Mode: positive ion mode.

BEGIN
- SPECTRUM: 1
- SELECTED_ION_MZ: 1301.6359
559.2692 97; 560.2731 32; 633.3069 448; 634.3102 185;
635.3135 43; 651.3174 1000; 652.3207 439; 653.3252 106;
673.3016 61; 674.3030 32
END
Tentative composition C76H85N8O12+. This ion alone may not settle the call. Much of the strong signal is not assigned to this ion. tR 5.9 min.

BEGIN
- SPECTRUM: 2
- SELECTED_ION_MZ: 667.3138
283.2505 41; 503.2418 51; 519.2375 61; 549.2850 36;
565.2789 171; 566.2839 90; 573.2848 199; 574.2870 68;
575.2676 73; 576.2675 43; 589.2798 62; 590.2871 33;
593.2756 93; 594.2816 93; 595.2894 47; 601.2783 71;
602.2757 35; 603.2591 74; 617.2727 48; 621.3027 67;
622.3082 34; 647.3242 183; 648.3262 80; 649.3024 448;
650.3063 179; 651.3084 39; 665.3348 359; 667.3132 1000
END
Ion C38H43N4O7+, likely [M+H]+ of C38H42N4O7; structure open. (p = 0.85). tR 5.9 min.
Possible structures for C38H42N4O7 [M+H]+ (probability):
C=Cc1c(C)c2cc3nc(c4c5nc(cc6[nH]c(cc1[nH]2)c(C)c6CC)C(C)=C5C(=O)OC4(O)C(=O)OCC)C(CCC(=O)OCC)C3C: 0.13
something else: 0.87
Peak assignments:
667.3132 C38H43N4O7+ (precursor)
649.3024 C38H41N4O6+ (loss of H2O)
603.2591 C36H35N4O5+ (loss of C2H8O2)
601.2783 C34H39N3O7+•
595.2894 C35H39N4O5+ (loss of C3H4O2)
594.2816 C35H38N4O5+•
593.2756 C35H37N4O5+ (loss of C3H6O2)
590.2871 C33H40N3O7+ (loss of C5H3N)
589.2798 C36H37N4O4+ (loss of C2H6O3)
575.2676 C37H37NO5+•
503.2418 C31H35O6+

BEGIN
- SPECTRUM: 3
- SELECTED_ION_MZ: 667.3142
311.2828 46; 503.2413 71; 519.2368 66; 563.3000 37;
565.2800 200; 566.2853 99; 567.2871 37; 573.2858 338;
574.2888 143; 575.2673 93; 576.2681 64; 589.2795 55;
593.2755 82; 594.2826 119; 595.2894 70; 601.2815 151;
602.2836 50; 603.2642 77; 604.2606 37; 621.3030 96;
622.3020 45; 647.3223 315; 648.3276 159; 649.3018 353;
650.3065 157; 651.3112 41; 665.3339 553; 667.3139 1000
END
Ion C38H43N4O7+, likely [M+H]+ of C38H42N4O7; structure open. tR 5.9 min.

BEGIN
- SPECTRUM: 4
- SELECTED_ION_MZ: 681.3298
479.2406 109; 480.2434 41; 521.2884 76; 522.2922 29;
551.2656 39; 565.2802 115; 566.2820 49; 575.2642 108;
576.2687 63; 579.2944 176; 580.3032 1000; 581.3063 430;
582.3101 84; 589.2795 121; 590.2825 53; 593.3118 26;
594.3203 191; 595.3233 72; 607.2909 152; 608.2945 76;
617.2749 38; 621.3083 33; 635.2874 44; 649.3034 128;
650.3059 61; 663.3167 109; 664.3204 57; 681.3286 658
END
Neutral losses: H2O to 663.3167, CH4O to 649.3034. tR 5.9 min.

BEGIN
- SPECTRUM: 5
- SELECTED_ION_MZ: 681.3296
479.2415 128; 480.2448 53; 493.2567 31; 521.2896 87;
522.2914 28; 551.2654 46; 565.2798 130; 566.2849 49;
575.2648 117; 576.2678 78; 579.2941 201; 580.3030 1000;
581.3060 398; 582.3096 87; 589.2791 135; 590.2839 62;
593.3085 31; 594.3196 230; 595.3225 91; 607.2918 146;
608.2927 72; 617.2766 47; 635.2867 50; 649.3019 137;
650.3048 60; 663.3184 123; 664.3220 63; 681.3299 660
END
Neutral losses: H2O to 663.3184, CH4O to 649.3019. tR 6.0 min.

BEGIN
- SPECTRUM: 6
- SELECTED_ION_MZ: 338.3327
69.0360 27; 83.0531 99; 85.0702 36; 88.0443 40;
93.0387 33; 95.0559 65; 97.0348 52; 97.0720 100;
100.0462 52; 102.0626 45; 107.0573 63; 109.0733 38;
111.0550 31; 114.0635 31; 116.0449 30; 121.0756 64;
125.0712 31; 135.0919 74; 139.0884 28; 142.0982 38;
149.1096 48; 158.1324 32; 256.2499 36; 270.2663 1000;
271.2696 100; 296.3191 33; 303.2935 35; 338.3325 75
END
Small ions: 135.0919 C8H11N2+, 121.0756 C7H9N2+. tR 6.0 min.

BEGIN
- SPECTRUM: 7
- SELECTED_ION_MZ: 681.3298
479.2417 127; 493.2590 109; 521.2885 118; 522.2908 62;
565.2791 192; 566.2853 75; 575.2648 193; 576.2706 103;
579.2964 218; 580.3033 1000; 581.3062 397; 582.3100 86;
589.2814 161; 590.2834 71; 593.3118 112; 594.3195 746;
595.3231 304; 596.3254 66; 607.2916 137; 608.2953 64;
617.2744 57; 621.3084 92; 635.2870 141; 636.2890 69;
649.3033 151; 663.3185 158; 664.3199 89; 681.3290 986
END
Neutral losses: H2O to 663.3185, CH4O to 649.3033, C2H6O to 635.2870. tR 6.0 min.

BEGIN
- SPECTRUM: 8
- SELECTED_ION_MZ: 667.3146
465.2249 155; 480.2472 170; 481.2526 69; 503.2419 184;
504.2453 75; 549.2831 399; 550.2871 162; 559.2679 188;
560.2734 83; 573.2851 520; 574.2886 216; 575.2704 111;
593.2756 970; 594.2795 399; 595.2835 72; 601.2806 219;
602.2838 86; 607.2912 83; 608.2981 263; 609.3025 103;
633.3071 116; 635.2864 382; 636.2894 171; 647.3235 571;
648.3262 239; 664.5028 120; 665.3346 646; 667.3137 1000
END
Ion C38H43N4O7+, likely [M+H]+ of C38H42N4O7; structure open. Class: Tetrapyrroles and derivatives. (p = 0.81). tR 6.0 min.
Possible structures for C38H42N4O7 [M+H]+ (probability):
COC(=O)CCC1=C(C)c2cc3[nH]c(cc4nc(cc5[nH]c(cc1n2)c(C)c5CCC(=O)OC)C(CCC(=O)OC)=C4C)c(C)c3C(C)=O: 0.22
C=Cc1c2[nH]c(c1C)C=C1N=C(C(=C(O)C(=O)OC)C3=NC(=CC4=NC(=C2)C(C)=C4CC)C(C)=C3C(=O)OC)C(CCC(=O)OCC)C1C: 0.05
CCC1=C(C)C2=NC1=CC1=C(C)C3=C(O)C(C)(C(=O)OC)C(=C4NC(=CC5=NC(=C2)C(CC(=O)OC)=C5C)C(C)C4CCC(=O)OC)C3=N1: 0.04
something else: 0.69
Peak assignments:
667.3137 C38H43N4O7+ (precursor)
635.2864 C37H39N4O6+ (loss of CH4O)
608.2981 C36H40N4O5+•
607.2912 C36H39N4O5+ (loss of C2H4O2)
601.2806 C37H37N4O4+ (loss of CH6O3)
593.2756 C35H37N4O5+ (loss of C3H6O2)
559.2679 C34H39O7+
503.2419 C31H35O6+
465.2249 C26H31N3O5+•

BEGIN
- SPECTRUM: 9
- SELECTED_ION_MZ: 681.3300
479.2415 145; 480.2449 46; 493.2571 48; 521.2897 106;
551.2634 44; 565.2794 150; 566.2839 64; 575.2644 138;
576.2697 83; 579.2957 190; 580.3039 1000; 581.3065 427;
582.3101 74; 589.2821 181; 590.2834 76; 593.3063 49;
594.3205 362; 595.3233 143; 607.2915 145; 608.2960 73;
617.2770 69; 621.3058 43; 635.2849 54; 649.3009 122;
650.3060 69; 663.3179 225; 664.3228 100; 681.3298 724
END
Neutral losses: H2O to 663.3179, CH4O to 649.3009. tR 6.0 min.

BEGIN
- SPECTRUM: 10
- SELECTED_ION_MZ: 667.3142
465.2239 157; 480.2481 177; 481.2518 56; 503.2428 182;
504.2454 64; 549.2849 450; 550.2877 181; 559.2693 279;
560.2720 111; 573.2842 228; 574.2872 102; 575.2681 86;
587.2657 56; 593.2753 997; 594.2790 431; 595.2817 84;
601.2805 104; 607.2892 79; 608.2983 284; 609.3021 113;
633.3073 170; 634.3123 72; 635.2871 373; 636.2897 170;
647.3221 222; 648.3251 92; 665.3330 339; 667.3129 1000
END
Ion C38H43N4O7+, likely [M+H]+ of C38H42N4O7; structure open. Class: Tetrapyrroles and derivatives. (p = 0.83). tR 6.0 min.
Possible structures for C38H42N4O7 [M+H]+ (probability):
COC(=O)CCC1=C(C)c2cc3[nH]c(cc4nc(cc5[nH]c(cc1n2)c(C)c5CCC(=O)OC)C(CCC(=O)OC)=C4C)c(C)c3C(C)=O: 0.22
C=Cc1c2[nH]c(c1C)C=C1N=C(C(=C(O)C(=O)OC)C3=NC(=CC4=NC(=C2)C(C)=C4CC)C(C)=C3C(=O)OC)C(CCC(=O)OCC)C1C: 0.05
CCC1=C(C)C2=NC1=CC1=C(C)C3=C(O)C(C)(C(=O)OC)C(=C4NC(=CC5=NC(=C2)C(CC(=O)OC)=C5C)C(C)C4CCC(=O)OC)C3=N1: 0.04
something else: 0.69
Peak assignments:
667.3129 C38H43N4O7+ (precursor)
635.2871 C37H39N4O6+ (loss of CH4O)
607.2892 C36H39N4O5+ (loss of C2H4O2)
601.2805 C37H37N4O4+ (loss of CH6O3)
593.2753 C35H37N4O5+ (loss of C3H6O2)
587.2657 C36H35N4O4+ (loss of C2H8O3)
480.2481 C27H34N3O5+

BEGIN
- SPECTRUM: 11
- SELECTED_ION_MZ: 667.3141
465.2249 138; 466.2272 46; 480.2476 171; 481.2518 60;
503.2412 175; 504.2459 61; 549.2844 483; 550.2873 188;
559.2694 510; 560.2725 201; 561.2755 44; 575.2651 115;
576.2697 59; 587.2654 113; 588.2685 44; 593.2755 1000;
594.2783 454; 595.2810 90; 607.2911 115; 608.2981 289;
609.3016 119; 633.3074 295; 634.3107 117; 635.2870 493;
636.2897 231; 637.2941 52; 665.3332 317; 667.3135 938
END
Ion C38H43N4O7+, likely [M+H]+ of C38H42N4O7; structure open. This scan alone may not settle the call. (p = 0.80). tR 6.0 min.
Possible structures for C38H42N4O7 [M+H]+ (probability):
COC(=O)CCC1=C(C)c2cc3[nH]c(cc4nc(cc5[nH]c(cc1n2)c(C)c5CCC(=O)OC)C(CCC(=O)OC)=C4C)c(C)c3C(C)=O: 0.18
C=Cc1c2[nH]c(c1C)C=C1N=C(C(=C(O)C(=O)OC)C3=NC(=CC4=NC(=C2)C(C)=C4CC)C(C)=C3C(=O)OC)C(CCC(=O)OCC)C1C: 0.04
CCC1=C(C)C2=NC1=CC1=C(C)C3=C(O)C(C)(C(=O)OC)C(=C4NC(=CC5=NC(=C2)C(CC(=O)OC)=C5C)C(C)C4CCC(=O)OC)C3=N1: 0.03
something else: 0.75
Peak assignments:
667.3135 C38H43N4O7+ (precursor)
635.2870 C37H39N4O6+ (loss of CH4O)
608.2981 C36H40N4O5+•
607.2911 C36H39N4O5+ (loss of C2H4O2)
593.2755 C35H37N4O5+ (loss of C3H6O2)
587.2654 C36H35N4O4+ (loss of C2H8O3)
576.2697 C32H38N3O7+ (loss of C6H5N)
575.2651 C35H35N4O4+ (loss of C3H8O3)
480.2476 C27H34N3O5+
465.2249 C26H31N3O5+•

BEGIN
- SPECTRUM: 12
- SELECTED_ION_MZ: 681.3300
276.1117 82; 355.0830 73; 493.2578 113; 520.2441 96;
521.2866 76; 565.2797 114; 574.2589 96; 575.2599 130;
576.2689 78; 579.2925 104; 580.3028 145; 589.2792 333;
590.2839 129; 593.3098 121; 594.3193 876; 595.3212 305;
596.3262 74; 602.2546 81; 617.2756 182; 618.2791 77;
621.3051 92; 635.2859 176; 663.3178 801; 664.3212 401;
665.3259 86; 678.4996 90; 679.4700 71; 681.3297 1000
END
Tentative composition C39H45N4O7+. (p = 0.63). tR 6.0 min.
Peak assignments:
681.3297 C39H45N4O7+ (precursor)
663.3178 C39H43N4O6+ (loss of H2O)
635.2859 C37H39N4O6+ (loss of C2H6O)
621.3051 C37H41N4O5+ (loss of C2H4O2)
617.2756 C37H37N4O5+ (loss of C2H8O2)
602.2546 C38H36NO6+ (loss of CH9N3O)
589.2792 C36H37N4O4+ (loss of C3H8O3)
579.2925 C32H41N3O7+•
576.2689 C32H38N3O7+
574.2589 C37H36NO5+
565.2797 C34H37N4O4+
520.2441 C29H34N3O6+
493.2578 C30H37O6+
355.0830 C20H11N4O3+

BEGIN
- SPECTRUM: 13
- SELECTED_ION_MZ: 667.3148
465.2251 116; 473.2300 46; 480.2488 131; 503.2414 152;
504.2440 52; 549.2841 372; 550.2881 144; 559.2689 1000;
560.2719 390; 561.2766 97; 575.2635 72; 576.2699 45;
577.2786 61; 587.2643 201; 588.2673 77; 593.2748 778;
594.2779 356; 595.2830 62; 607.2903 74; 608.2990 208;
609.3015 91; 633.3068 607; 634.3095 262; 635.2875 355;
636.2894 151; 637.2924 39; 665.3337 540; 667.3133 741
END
Ion C38H43N4O7+, likely [M+H]+ of C38H42N4O7; structure open. This scan alone may not settle the call. (p = 0.75). tR 6.1 min.
Possible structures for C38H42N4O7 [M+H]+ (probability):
COC(=O)CCC1=C(C)c2cc3[nH]c(cc4nc(cc5[nH]c(cc1n2)c(C)c5CCC(=O)OC)C(CCC(=O)OC)=C4C)c(C)c3C(C)=O: 0.16
C=Cc1c2[nH]c(c1C)C=C1N=C(C(=C(O)C(=O)OC)C3=NC(=CC4=NC(=C2)C(C)=C4CC)C(C)=C3C(=O)OC)C(CCC(=O)OCC)C1C: 0.04
CCC1=C(C)C2=NC1=CC1=C(C)C3=C(O)C(C)(C(=O)OC)C(=C4NC(=CC5=NC(=C2)C(CC(=O)OC)=C5C)C(C)C4CCC(=O)OC)C3=N1: 0.03
something else: 0.77
Peak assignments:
667.3133 C38H43N4O7+ (precursor)
635.2875 C37H39N4O6+ (loss of CH4O)
607.2903 C36H39N4O5+ (loss of C2H4O2)
593.2748 C35H37N4O5+ (loss of C3H6O2)
587.2643 C36H35N4O4+ (loss of C2H8O3)
576.2699 C32H38N3O7+ (loss of C6H5N)
575.2635 C35H35N4O4+ (loss of C3H8O3)
480.2488 C27H34N3O5+
465.2251 C26H31N3O5+•

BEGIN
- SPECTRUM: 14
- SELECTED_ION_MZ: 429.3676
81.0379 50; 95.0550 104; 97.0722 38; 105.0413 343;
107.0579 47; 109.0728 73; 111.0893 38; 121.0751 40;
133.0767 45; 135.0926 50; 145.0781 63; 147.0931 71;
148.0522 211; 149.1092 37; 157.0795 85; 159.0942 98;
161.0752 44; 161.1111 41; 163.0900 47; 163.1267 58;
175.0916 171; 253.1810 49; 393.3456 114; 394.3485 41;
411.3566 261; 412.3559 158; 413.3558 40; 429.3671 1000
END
Neutral losses: H2O to 411.3566, 2 H2O to 393.3456. tR 6.1 min.

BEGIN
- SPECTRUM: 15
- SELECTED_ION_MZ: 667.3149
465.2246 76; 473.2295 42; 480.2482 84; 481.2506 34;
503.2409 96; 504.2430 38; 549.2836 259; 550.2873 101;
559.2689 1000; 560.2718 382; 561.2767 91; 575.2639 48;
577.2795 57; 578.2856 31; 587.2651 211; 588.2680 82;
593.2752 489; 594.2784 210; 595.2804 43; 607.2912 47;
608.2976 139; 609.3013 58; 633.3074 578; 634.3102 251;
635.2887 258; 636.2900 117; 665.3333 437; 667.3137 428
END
Tentative composition C38H43N4O7+. This scan alone may not settle the call. tR 6.1 min.

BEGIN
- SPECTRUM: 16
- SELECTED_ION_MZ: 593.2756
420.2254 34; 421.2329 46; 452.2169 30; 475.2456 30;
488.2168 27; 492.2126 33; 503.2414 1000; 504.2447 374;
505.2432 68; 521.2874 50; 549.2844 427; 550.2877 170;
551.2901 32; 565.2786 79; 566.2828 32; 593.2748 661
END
Tentative composition C35H37N4O5+. This scan alone may not settle the call. (p = 0.54). tR 6.1 min.
Peak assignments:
593.2748 C35H37N4O5+ (precursor)
549.2844 C34H37N4O3+ (loss of CO2)
503.2414 C29H33N3O5+•

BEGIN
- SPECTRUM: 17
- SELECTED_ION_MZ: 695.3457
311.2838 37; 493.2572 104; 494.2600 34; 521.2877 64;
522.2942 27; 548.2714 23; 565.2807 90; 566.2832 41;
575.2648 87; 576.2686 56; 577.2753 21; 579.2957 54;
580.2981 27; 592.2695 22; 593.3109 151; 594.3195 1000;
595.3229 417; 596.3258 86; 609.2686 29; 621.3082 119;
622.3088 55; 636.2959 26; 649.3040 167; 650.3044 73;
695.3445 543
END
Tentative composition C40H47N4O7+. This scan alone may not settle the call. (p = 0.66). tR 6.2 min.
Peak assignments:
695.3445 C40H47N4O7+ (precursor)
621.3082 C37H41N4O5+ (loss of C3H6O2)
593.3109 C36H41N4O4+
579.2957 C35H39N4O4+
576.2686 C32H38N3O7+
575.2648 C35H35N4O4+
565.2807 C34H37N4O4+

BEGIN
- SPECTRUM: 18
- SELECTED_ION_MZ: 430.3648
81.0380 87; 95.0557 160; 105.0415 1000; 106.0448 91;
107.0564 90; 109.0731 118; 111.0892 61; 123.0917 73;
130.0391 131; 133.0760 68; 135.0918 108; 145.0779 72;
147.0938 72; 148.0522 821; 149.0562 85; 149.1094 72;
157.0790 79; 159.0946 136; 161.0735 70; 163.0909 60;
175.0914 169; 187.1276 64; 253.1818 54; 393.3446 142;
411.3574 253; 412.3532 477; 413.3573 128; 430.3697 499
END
Neutral losses: H2O to 412.3532. Small ions: 135.0918 C8H11N2+, 133.0760 C8H9N2+, 123.0917 C7H11N2+. tR 6.2 min.

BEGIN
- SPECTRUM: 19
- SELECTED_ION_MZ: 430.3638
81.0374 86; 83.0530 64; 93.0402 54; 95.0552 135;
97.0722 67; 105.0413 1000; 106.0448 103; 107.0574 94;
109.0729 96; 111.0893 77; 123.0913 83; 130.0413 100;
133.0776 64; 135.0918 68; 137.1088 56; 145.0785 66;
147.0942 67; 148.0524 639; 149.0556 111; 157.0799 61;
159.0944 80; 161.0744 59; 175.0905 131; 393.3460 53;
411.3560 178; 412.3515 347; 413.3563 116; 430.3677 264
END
Neutral losses: H2O to 412.3515. Small ions: 135.0918 C8H11N2+, 123.0913 C7H11N2+. tR 6.2 min.

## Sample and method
Species: Lyngbya sp.
MS platform: impact HD
Run details: setting: Puerto Rico; extract: dichloromethane-methanol (2:1); material: cyanobacterial biomass
Dataset: Moorena bouillonii extracts
